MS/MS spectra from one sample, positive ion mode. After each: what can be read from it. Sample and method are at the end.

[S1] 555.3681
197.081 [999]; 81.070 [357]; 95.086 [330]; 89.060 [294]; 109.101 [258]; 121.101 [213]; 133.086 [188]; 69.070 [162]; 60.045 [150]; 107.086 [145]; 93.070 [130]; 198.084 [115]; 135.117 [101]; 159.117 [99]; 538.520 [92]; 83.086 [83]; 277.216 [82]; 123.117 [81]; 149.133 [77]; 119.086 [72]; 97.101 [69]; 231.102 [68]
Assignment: Composition C34H51O6+; not identified further. This scan alone may not settle the call. Elutes at 7.1 min.

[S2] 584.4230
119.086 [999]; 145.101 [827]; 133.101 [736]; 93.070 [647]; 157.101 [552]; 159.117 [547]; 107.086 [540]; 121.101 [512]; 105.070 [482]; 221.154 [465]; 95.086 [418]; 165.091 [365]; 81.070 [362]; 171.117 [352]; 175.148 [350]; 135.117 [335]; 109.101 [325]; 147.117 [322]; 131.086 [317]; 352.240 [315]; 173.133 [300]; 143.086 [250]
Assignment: Low-mass fragments fit 145.101 C11H13+, 119.086 C9H11+, 93.070 C7H9+. Candidate ion formulas, none certain: C36H59NO3P+ (score 0.16, explains 100%). Elutes at 7.1 min.

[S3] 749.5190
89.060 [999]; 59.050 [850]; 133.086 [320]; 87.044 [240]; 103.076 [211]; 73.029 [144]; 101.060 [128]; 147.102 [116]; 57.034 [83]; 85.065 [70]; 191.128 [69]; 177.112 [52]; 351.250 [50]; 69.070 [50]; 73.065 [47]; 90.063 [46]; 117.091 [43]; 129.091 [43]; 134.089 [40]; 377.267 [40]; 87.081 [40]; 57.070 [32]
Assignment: Low-mass fragments fit 89.060 C4H9O2+, 87.044 C4H7O2+, 59.050 C3H7O+. Commonly read as 89.060 (polyethylene glycol unit), though other structures fit. Candidate ion formulas, none certain: C43H73O10+ (score 0.20, explains 84%); C41H74NaO10+ (score 0.14, explains 90%). Elutes at 7.1 min.

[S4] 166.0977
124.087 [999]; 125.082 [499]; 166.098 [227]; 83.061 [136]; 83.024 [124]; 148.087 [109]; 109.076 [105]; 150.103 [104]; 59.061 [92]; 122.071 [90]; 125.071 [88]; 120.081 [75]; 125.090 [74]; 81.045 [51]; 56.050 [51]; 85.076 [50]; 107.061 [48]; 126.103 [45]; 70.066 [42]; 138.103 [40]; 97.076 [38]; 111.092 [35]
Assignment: Mass differences fit H2O to 148.087, C2H2O to 124.087. C8H12N3O+; most likely C8H11N3O as [M+H]+. No structure assigned. Elutes at 7.1 min.
Ranked candidates for C8H11N3O [M+H]+: N-(2,5-dimethylpyrimidin-4-yl)acetamide, CC(=O)Nc1nc(C)ncc1C (in silico) (0.09); CC(=O)Nc1cnc(C)nc1C (in silico) (0.04); CC(=O)Nc1nc(C)cnc1C (in silico) (0.04); not listed (0.83)

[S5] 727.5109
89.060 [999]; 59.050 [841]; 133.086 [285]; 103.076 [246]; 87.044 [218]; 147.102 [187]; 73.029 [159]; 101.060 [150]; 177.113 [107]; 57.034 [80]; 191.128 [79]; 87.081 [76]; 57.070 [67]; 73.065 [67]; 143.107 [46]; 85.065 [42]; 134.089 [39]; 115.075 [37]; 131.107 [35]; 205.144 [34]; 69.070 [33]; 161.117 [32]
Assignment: Best ion formula, uncertain: C39H71N2O10+. This ion alone may not settle the call. Elutes at 7.1 min.

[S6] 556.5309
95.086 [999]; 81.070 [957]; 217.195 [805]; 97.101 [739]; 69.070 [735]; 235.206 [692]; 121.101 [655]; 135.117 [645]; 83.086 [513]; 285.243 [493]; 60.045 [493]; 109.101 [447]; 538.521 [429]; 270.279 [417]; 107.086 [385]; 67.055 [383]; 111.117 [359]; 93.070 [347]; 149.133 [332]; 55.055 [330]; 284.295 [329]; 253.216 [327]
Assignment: Mass differences fit H2O to 538.521. C34H70NO4+; most likely C34H69NO4 as [M+H]+. No structure assigned. Elutes at 7.1 min.

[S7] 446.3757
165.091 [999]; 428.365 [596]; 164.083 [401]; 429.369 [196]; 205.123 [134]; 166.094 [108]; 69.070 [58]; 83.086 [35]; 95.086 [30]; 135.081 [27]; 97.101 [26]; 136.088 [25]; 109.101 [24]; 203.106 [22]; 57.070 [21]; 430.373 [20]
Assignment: Mass differences fit H2O to 428.365. Low-mass fragments fit 165.091 C10H13O2+, 69.070 C5H9+. Candidate ion formulas, none certain: C27H48N3O2+ (score 0.55, explains 84%). If right, neutral C27H47N3O2, [M+H]+. Elutes at 7.2 min.

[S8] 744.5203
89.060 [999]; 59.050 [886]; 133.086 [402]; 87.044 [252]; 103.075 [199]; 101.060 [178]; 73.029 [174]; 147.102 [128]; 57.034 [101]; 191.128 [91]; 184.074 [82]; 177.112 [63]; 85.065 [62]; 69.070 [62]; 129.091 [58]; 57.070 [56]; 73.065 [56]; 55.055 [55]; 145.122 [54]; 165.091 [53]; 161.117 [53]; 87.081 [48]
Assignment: Low-mass fragments fit 89.060 C4H9O2+, 87.044 C4H7O2+, 59.050 C3H7O+. Commonly read as 89.060 (polyethylene glycol unit), though other structures fit. Candidate ion formulas, none certain: C40H75NO9P+ (score 0.09, explains 97%). Elutes at 7.2 min.

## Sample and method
Species: Mus musculus
Instrument: Q Exactive
Study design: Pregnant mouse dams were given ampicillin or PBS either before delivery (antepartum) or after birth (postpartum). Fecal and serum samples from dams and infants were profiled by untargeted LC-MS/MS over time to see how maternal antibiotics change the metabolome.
Material: feces
Method: C18 positive mode DDA Q Exactive
Data set: Maternal Infant Mouse Antibiotics
